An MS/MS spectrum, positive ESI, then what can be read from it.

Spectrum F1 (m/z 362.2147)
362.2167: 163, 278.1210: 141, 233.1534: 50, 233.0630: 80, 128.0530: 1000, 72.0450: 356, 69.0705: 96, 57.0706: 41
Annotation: Small ions: 72.0450 C3H6NO+, 69.0705 C5H9+. Candidate ion formulas, none certain: C21H32NO2S+, score 0.48. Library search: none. Eluted at 10.3 min.

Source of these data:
Mass spectrometer: Q Exactive HF
Preparation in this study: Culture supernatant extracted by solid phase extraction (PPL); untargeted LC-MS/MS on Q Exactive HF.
Extract: solid phase extraction (PPL)
Material: culture supernatant
Title: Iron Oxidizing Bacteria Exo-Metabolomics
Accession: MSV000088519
